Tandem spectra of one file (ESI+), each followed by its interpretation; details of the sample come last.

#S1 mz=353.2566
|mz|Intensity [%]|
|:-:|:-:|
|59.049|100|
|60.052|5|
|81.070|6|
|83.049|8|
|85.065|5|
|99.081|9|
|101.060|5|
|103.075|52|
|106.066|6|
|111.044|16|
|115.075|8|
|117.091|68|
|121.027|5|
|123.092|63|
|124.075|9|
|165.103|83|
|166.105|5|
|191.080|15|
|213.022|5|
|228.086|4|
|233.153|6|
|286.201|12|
C17H37O7+; most likely C17H36O7 as [M+H]+. No structure assigned. Estimated probability 0.76. Observed at 1168 s.
Peak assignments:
- 59.049 = C3H7O+
- 81.070 = C6H9+
- 83.049 = C5H7O+
- 85.065 = C5H9O+
- 99.081 = C6H11O+
- 101.060 = C5H9O2+
- 103.075 = C5H11O2+
- 111.044 = C6H7O2+
- 115.075 = C6H11O2+
- 117.091 = C6H13O2+
Candidates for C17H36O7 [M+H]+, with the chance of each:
- 0.10 CC(O)COC(C)COC(C)COC(C)COC(C)COC(C)O
- 0.90 something else

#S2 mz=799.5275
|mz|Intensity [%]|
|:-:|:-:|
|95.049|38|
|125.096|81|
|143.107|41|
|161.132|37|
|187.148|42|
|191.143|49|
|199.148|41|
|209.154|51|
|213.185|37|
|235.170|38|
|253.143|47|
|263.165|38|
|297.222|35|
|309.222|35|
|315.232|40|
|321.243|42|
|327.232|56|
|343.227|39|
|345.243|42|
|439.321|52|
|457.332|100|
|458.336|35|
By mass alone: 161.132 C12H17+. Observed at 1176 s.

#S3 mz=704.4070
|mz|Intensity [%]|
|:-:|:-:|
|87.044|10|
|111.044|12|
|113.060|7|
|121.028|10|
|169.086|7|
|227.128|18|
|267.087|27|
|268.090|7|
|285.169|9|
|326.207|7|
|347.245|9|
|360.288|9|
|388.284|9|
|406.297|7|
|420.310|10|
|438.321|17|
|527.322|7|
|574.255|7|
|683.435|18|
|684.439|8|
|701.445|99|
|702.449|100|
By mass alone: 113.060 C6H9O2+, 87.044 C4H7O2+. Observed at 1182 s.

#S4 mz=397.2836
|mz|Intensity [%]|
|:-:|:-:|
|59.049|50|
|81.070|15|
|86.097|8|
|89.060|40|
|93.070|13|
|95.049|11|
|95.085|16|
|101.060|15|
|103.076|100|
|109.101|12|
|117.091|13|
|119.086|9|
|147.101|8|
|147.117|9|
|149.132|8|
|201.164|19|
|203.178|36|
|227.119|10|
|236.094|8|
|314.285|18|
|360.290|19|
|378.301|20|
C19H41O8+; most likely C19H40O8 as [M+H]+. No structure assigned. Class: Organooxygen compounds. Estimated probability 0.77. Observed at 1185 s.
Peak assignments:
- 59.049 = C3H7O+
- 81.070 = C6H9+
- 89.060 = C4H9O2+
- 93.070 = C7H9+
- 95.049 = C6H7O+
- 95.085 = C7H11+
- 101.060 = C5H9O2+
- 103.076 = C5H11O2+
- 109.101 = C8H13+
- 117.091 = C6H13O2+
- 119.086 = C9H11+
- 147.101 = C7H15O3+
- 147.117 = C11H15+
- 149.132 = C11H17+
- 201.164 = C15H21+
- 203.178 = C15H23+

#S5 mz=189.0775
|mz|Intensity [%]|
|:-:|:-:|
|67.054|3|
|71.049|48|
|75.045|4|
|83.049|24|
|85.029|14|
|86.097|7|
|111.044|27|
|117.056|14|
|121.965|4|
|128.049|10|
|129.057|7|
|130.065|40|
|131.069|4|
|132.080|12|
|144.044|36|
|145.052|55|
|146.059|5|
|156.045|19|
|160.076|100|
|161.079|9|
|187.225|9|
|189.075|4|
Best ion formula, uncertain: C8H13O5+. The call may need more than this one scan. Some main peaks are unassigned, so the spectrum may be mixed. Observed at 1193 s.

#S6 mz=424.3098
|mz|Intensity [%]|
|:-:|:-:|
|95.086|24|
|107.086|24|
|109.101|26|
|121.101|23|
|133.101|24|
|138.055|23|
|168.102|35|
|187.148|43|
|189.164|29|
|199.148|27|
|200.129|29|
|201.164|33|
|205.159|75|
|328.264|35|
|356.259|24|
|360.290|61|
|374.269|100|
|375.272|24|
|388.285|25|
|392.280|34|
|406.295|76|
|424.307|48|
[M+H]+ of C24H41NO5; a weak lead is Brasilicardin C aglycone, COC(CC1C(C)=CCC2C1(C)CCC1C(C)(C)C(O)C(O)CC12C)C(N)C(=O)O or something close to it. Estimated probability 0.51. Observed at 1194 s.
Peak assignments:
- 95.086 = C7H11+
- 107.086 = C8H11+
- 109.101 = C8H13+
- 121.101 = C9H13+
- 133.101 = C10H13+
- 138.055 = C7H8NO2+
- 168.102 = C9H14NO2+
- 187.148 = C14H19+
- 189.164 = C14H21+
- 199.148 = C15H19+
- 200.129 = C10H18NO3+
- 201.164 = C15H21+
- 205.159 = C14H21O+
- 328.264 = C22H34NO+ (C2H8O4 lost)
- 356.259 = C23H34NO2+ (CH8O3 lost)
- 360.290 = C23H38NO2+ (CH2O2 + H2O lost)
- 374.269 = C23H36NO3+ (CH6O2 lost)
- 388.285 = C24H38NO3+ (2 H2O lost)
- 392.280 = C23H38NO4+ (CH4O lost)
- 406.295 = C24H40NO4+ (H2O lost)
- 424.307 = C24H42NO5+ precursor
Candidates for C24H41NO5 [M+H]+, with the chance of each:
- 0.21 Brasilicardin C aglycone, COC(CC1C(C)=CCC2C1(C)CCC1C(C)(C)C(O)C(O)CC12C)C(N)C(=O)O
- 0.79 something else

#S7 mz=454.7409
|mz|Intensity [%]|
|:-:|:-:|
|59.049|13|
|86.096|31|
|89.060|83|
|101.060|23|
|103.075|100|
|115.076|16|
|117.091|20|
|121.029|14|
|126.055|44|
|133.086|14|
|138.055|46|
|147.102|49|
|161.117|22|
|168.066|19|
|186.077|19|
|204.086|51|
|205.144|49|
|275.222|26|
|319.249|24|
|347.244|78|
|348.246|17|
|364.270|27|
By mass alone: 115.076 C6H11O2+, 89.060 C4H9O2+, 86.096 C5H12N+, 59.049 C3H7O+. Observed at 1200 s.

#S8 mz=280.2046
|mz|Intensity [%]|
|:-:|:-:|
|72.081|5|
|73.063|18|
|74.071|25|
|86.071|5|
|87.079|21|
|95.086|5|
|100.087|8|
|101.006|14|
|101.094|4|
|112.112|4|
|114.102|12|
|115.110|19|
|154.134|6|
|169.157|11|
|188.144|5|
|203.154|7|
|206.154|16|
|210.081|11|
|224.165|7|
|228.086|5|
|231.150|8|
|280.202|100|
Tentative formulas, best first: C15H26N3O2+, score 0.80. Top candidate: [M+H]+ of C15H25N3O2. Under C15H26N3O2+: fragments: 231.150 C14H19N2O+, 224.165 C13H22NO2+, 206.154 C13H20NO+, 203.154 C13H19N2+, 188.144 C13H18N+, 154.134 C8H16N3+, 114.102 C5H12N3+, 112.112 C7H14N+, 100.087 C4H10N3+, 95.086 C7H11+, 86.071 C3H8N3+, 72.081 C4H10N+. Observed at 1202 s.

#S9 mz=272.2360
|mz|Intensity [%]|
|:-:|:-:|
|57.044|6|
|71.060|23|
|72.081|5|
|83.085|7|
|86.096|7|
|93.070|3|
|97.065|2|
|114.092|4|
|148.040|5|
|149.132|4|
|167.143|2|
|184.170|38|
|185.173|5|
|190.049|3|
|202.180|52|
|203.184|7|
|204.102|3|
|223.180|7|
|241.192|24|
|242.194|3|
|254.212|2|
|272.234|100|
Losses from the precursor: CH5N to 241.192. By mass alone: 149.132 C11H17+, 86.096 C5H12N+, 83.085 C6H11+, 72.081 C4H10N+, 71.060 C3H7N2+, 57.044 C2H5N2+. Tentative formulas, best first: C14H30N3O2+, score 0.26. Observed at 1202 s.

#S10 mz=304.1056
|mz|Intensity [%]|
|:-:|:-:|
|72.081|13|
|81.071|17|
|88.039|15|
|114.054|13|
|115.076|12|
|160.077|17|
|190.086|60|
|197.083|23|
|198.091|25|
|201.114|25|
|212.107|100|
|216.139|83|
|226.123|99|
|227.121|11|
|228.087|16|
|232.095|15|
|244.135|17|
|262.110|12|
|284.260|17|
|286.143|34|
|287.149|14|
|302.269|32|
By mass alone: 88.039 C3H6NO2+, 81.071 C6H9+, 72.081 C4H10N+. Observed at 1204 s.

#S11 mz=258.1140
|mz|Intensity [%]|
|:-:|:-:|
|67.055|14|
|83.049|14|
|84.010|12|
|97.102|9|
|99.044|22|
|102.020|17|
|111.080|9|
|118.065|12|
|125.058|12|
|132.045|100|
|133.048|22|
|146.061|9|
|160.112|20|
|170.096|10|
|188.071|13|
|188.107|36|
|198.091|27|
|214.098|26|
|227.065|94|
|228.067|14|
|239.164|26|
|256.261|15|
Best ion formula, uncertain: C15H16NO3+. A better scan would help confirm this. Estimated probability 0.89. Observed at 1208 s.
Peak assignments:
- 67.055 = C5H7+
- 83.049 = C5H7O+
- 99.044 = C5H7O2+
- 111.080 = C7H11O+
- 118.065 = C8H8N+
- 132.045 = C8H6NO+
- 146.061 = C9H8NO+
- 160.112 = C11H14N+ (C4H2O3 lost)
- 170.096 = C12H12N+ (C3H4O3 lost)
- 188.071 = C11H10NO2+ (C4H6O lost)
- 188.107 = C12H14NO+ (C3H2O2 lost)
- 198.091 = C13H12NO+ (C2H4O2 lost)
- 214.098 = C14H14O2+•

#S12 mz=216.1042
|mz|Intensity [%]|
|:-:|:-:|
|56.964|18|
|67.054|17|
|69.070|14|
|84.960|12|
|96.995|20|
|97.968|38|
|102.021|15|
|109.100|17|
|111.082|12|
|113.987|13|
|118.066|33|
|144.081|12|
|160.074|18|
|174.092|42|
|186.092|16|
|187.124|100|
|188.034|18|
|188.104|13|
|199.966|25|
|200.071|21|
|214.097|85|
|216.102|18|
C13H14NO2+; most likely C13H13NO2 as [M+H]+. No structure assigned. Some main peaks are unassigned, so the spectrum may be mixed. Observed at 1211 s.

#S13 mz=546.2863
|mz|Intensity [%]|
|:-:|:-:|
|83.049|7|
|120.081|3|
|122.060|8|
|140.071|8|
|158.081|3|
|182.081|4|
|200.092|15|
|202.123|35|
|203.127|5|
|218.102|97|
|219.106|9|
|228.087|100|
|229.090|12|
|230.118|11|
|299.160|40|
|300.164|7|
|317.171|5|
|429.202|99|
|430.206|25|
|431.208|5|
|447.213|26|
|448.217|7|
Tentative formulas, best first: C26H45NO9P+, score 0.24. Observed at 1214 s.

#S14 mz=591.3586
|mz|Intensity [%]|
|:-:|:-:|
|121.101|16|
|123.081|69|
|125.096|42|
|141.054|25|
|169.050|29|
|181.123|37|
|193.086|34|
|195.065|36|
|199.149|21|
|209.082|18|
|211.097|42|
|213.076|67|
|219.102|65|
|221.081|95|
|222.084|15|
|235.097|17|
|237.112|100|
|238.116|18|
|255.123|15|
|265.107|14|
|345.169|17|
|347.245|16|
By mass alone: 121.101 C9H13+. Tentative formulas, best first: C33H51O9+, score 0.28. Observed at 1215 s.

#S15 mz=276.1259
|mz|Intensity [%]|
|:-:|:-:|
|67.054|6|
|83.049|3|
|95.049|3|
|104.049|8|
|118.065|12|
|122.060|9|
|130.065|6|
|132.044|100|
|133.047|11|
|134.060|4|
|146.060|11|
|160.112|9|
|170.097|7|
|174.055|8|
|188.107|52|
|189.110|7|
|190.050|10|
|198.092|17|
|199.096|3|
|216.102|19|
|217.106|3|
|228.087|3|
Tentatively Obscurolide A2, CC(O)C=CC1OC(=O)CC1Nc1ccc(C=O)cc1 (C15H17NO4, [M+H]+). Class: Benzene and substituted derivatives. Estimated probability 0.53. Observed at 1215 s.
Peak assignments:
- 67.054 = C5H7+
- 104.049 = C7H6N+
- 118.065 = C8H8N+
- 122.060 = C7H8NO+
- 130.065 = C9H8N+
- 132.044 = C8H6NO+
- 134.060 = C8H8NO+
- 146.060 = C9H8NO+
- 160.112 = C11H14N+
- 170.097 = C12H12N+
- 174.055 = C10H8NO2+
- 188.107 = C12H14NO+ (C3H4O3 lost)
- 190.050 = C10H8NO3+ (C5H10O lost)
- 198.092 = C13H12NO+ (C2H6O3 lost)
- 216.102 = C13H14NO2+ (C2H4O2 lost)
Candidates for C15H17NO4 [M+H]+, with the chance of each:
- 0.53 Obscurolide A2, CC(O)C=CC1OC(=O)CC1Nc1ccc(C=O)cc1
- 0.08 Obscurolide-B2, CC=CC(O)C1OC(=O)CC1Nc1ccc(C=O)cc1
- 0.39 something else

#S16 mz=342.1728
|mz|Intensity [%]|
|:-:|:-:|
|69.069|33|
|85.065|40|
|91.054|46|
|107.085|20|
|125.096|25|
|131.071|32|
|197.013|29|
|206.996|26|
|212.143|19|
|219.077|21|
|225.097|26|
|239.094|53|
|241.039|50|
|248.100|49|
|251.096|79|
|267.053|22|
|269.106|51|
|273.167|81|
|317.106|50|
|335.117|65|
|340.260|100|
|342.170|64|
Best ion formula, uncertain: C20H24NO4+. Observed at 1216 s.

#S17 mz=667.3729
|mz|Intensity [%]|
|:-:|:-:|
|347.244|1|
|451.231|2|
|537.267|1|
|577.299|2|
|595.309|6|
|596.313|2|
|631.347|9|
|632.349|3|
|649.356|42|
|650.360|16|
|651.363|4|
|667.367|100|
Best ion formula, uncertain: C33H56NaO12+. Estimated probability 0.51. Observed at 1219 s.
Peak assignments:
- 649.356 = C33H54NaO11+ (H2O lost)
- 667.367 = C33H56NaO12+ precursor

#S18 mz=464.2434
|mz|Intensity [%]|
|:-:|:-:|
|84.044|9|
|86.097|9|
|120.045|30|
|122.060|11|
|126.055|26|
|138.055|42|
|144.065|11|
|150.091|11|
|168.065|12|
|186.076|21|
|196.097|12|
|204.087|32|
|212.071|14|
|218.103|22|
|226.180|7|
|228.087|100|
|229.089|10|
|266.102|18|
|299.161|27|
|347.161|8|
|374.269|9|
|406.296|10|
By mass alone: 144.065 C6H10NO3+, 86.097 C5H12N+, 84.044 C4H6NO+. Tentative formulas, best first: C23H34N3O7+, score 0.14; C21H39NO8P+, score 0.12. Observed at 1222 s.

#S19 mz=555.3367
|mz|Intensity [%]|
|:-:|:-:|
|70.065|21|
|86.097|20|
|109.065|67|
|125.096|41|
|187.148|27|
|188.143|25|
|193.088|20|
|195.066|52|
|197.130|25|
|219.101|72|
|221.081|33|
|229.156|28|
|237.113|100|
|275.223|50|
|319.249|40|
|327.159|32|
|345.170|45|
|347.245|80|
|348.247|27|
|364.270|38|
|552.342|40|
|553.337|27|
By mass alone: 86.097 C5H12N+, 70.065 C4H8N+. Observed at 1223 s.

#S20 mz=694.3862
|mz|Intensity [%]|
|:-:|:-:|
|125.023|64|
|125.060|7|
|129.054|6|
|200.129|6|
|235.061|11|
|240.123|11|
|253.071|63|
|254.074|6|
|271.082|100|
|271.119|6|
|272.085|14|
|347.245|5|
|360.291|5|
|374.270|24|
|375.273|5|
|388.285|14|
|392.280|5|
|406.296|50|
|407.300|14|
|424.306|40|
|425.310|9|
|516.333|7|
Tentative formulas, best first: C36H56NO12+, score 0.17. Observed at 1223 s.

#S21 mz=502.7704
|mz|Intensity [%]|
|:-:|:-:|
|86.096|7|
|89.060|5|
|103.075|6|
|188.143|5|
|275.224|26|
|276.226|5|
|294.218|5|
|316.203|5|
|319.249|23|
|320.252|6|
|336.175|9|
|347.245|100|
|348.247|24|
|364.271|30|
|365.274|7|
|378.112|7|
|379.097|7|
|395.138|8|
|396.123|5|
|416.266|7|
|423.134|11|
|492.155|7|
By mass alone: 89.060 C4H9O2+, 86.096 C5H12N+. Observed at 1227 s.

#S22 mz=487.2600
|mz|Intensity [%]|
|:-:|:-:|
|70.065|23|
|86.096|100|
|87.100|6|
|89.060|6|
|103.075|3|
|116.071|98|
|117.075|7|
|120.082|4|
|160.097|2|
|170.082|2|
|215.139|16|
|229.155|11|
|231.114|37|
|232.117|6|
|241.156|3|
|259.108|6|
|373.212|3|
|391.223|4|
Best ion formula, uncertain: C25H35N4O6+. Estimated probability 0.66. Observed at 1227 s.
Peak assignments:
- 70.065 = C4H8N+
- 86.096 = C5H12N+
- 116.071 = C5H10NO2+
- 120.082 = C8H10N+
- 215.139 = C10H19N2O3+
- 229.155 = C11H21N2O3+
- 231.114 = C13H15N2O2+
- 259.108 = C14H15N2O3+
Candidates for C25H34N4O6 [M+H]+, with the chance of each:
- 0.14 CC(C)CC(NC(=O)C(Cc1ccccc1)NC(=O)C1CCC(=O)N1)C(=O)N1CCCC1C(=O)O (in silico)
- 0.86 something else

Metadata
Sample origin: Nocardia
Acquired on: maXis
Preparation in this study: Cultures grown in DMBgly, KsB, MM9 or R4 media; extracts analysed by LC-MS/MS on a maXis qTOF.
Medium: MM9
Strain: IFM0406
Dataset: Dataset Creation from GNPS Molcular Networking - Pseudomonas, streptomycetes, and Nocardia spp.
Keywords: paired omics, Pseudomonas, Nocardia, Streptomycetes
